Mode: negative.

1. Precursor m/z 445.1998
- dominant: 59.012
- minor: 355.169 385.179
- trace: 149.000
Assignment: Losses from the precursor: C2H4O2 to 385.179. Eluted at 1.8 min.

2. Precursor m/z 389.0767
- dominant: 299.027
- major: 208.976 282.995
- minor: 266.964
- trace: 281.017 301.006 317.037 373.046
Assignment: Tentative formulas, best first: C13H17N4O8S- (80% of fragment height). Eluted at 2.0 min.

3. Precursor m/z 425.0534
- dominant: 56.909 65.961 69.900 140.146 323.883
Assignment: Likely inorganic or metal-containing ion. Confidence 0.65. Eluted at 2.3 min.

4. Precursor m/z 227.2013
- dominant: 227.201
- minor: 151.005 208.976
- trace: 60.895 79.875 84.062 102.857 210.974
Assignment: Best ion formula, uncertain: C14H27O2-. The spectrum may be mixed. Eluted at 2.4 min.

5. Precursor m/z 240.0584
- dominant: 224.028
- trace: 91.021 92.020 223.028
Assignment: Tentative formulas, best first: C15H11ClN- (69% of fragment height). Eluted at 2.5 min.

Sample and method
Sample origin: Homo sapiens
Acquired on: Thermo Scientific Q Exactive Orbitrap
Preparation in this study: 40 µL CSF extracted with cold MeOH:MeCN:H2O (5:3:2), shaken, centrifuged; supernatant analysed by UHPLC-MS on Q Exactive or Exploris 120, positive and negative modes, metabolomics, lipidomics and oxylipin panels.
Sample metadata: method: lipidomics negative mode; time: run-in end (before transplantation); material: cerebrospinal fluid; clinical group: secondary progressive multiple sclerosis; treatment: intracerebroventricular transplantation of allogeneic neural stem cells
Dataset: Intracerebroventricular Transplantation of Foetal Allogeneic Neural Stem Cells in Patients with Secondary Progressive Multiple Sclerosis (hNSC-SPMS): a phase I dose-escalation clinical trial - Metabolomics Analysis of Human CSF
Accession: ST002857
